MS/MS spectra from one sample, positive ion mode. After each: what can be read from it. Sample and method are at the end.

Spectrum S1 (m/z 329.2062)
168.101 : 1.000 "C9H14NO2+"
329.204 : 0.237 "C16H29N2O5+ precursor"
169.105 : 0.118
162.111 : 0.075 "C7H16NO3+"
186.110 : 0.062
155.068 : 0.047
140.105 : 0.038
144.099 : 0.035
What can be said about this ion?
C16H29N2O5+; most likely C16H28N2O5 as [M+H]+. No structure assigned. Estimated probability 0.81. Retention time: 135 s.
Structure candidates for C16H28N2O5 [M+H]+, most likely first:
C[N+](C)(C)CC(CC(=O)[O-])OC(=O)CCC(=O)N1CCCCC1 (in silico) 0.18
none of these 0.82

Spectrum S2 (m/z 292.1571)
89.041 : 1.000 "C4H9S+"
292.156 : 0.381 "C13H26NO4S+ precursor"
75.026 : 0.242 "C3H7S+"
85.028 : 0.199 "C4H5O2+"
103.058 : 0.158 "C5H11S+"
91.037 : 0.114
185.081 : 0.101 "C9H13O4+"
144.101 : 0.092 "C7H14NO2+"
81.035 : 0.058
84.082 : 0.055
98.094 : 0.052
90.044 : 0.051
230.141 : 0.049
172.076 : 0.049
131.051 : 0.048 "C6H11OS+"
173.116 : 0.040 "C9H17O3+"
290.160 : 0.040
119.057 : 0.039
What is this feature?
Tentative composition C13H26NO4S+. This scan alone may not settle the call. Estimated probability 0.77. Retention time: 148 s.

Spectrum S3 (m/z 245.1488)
130.049 : 1.000 "C5H8NO3+ (*C(CCC(N)=O)C(=O)O)"
84.045 : 0.451 "C4H6NO+"
116.108 : 0.119
147.075 : 0.108 "C5H11N2O3+ (*NC(CCC(N)=O)C(=O)O)"
129.065 : 0.084 "C5H9N2O2+"
109.064 : 0.080 "C7H9O+"
83.059 : 0.059
131.052 : 0.038
What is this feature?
[M+H]+ of C11H20N2O4, probably hexanoylglutamine, CCCCCC(=O)NC(CCC(N)=O)C(=O)O. Likely class: Carboxylic acids and derivatives. Estimated probability 0.77. Retention time: 152 s.
Structure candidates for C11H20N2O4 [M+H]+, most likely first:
hexanoylglutamine, CCCCCC(=O)NC(CCC(N)=O)C(=O)O 0.77
none of these 0.23

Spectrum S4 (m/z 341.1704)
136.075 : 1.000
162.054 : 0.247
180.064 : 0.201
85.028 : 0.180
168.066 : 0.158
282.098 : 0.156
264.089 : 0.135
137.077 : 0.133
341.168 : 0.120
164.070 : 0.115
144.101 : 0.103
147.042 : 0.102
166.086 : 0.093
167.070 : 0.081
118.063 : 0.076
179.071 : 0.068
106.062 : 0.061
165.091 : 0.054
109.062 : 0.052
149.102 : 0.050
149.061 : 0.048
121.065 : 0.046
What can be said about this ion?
Small ions: 166.086 C9H12NO2+, 85.028 C4H5O2+. Retention time: 156 s.

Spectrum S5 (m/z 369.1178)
177.054 : 1.000 "C10H9O3+"
145.027 : 0.609 "C9H5O2+"
117.033 : 0.147 "C8H5O+"
149.058 : 0.109
178.058 : 0.102
146.031 : 0.060
What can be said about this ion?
[M+H]+ of C17H20O9; best candidate, uncertain: 3-O-Feruloylquinic acid, COc1cc(C=CC(=O)OC2CC(O)(C(=O)O)CC(O)C2O)ccc1O. Estimated probability 0.68. Retention time: 171 s.
Structure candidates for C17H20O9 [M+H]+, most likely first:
3-O-Feruloylquinic acid, COc1cc(C=CC(=O)OC2CC(O)(C(=O)O)CC(O)C2O)ccc1O 0.68
COc1ccc(C=CC(=O)OC2CC(O)(C(=O)O)CC(O)C2O)cc1O 0.08
4-Feruloylquinic acid, COc1cc(C=CC(=O)OC2C(O)CC(O)(C(=O)O)CC2O)ccc1O 0.04
none of these 0.20

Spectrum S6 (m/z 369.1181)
177.054 : 1.000 "C10H9O3+"
145.028 : 0.408 "C9H5O2+"
117.033 : 0.108 "C8H5O+"
149.059 : 0.091 "C9H9O2+"
178.057 : 0.089
146.031 : 0.051
Identity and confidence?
[M+H]+ of C17H20O9; best candidate, uncertain: 3-O-Feruloylquinic acid, COc1cc(C=CC(=O)OC2CC(O)(C(=O)O)CC(O)C2O)ccc1O. Estimated probability 0.68. Retention time: 174 s.
Structure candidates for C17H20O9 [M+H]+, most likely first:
3-O-Feruloylquinic acid, COc1cc(C=CC(=O)OC2CC(O)(C(=O)O)CC(O)C2O)ccc1O 0.68
COc1ccc(C=CC(=O)OC2CC(O)(C(=O)O)CC(O)C2O)cc1O 0.08
4-Feruloylquinic acid, COc1cc(C=CC(=O)OC2C(O)CC(O)(C(=O)O)CC2O)ccc1O 0.04
none of these 0.20

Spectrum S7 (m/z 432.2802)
133.085 : 1.000 "C6H13O3+"
89.059 : 0.822 "C4H9O2+"
255.065 : 0.742
177.112 : 0.426 "C8H17O4+"
415.256 : 0.198
237.151 : 0.168 "C17H19N+•"
230.080 : 0.137
257.077 : 0.121
137.058 : 0.106
134.087 : 0.091
177.052 : 0.088
179.069 : 0.084 "C10H11O3+"
258.121 : 0.081
256.096 : 0.074
178.115 : 0.073
219.137 : 0.072 "C14H19O2+"
239.121 : 0.072
256.068 : 0.065
141.020 : 0.063
159.115 : 0.063
163.072 : 0.063
90.060 : 0.057
Annotation?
[M+NH4]+ of C18H38O10; best candidate, uncertain: Nonaethylene glycol, OCCOCCOCCOCCOCCOCCOCCOCCOCCO. This scan alone may not settle the call. Estimated probability 0.63. Retention time: 176 s.
Structure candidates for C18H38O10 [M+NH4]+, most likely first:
Nonaethylene glycol, OCCOCCOCCOCCOCCOCCOCCOCCOCCO 0.63
none of these 0.37

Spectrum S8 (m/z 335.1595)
125.022 : 1.000 "C6H5O3+"
209.043 : 0.981 "C10H9O5+"
85.028 : 0.258 "C4H5O2+"
335.160 : 0.131 "C17H23N2O5+ precursor"
192.064 : 0.131 "C10H10NO3+"
276.088 : 0.130
174.055 : 0.097 "C10H8NO2+"
144.102 : 0.096 "C7H14NO2+"
126.026 : 0.091
210.048 : 0.064
129.078 : 0.035
146.061 : 0.032
84.079 : 0.031
Best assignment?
Tentative composition C17H23N2O5+. Estimated probability 0.61. Retention time: 180 s.
Structure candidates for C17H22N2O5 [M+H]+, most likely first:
C[N+](C)(C)CC(CC(=O)[O-])OC(=O)c1ccc(Cn2cccc2)o1 (in silico) 0.16
none of these 0.84

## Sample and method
Organism: Homo sapiens
Mass spectrometer: maXis
Sample metadata: material: urine; treatment: flash freeze
Dataset: Urine Storage Study 5.16.22
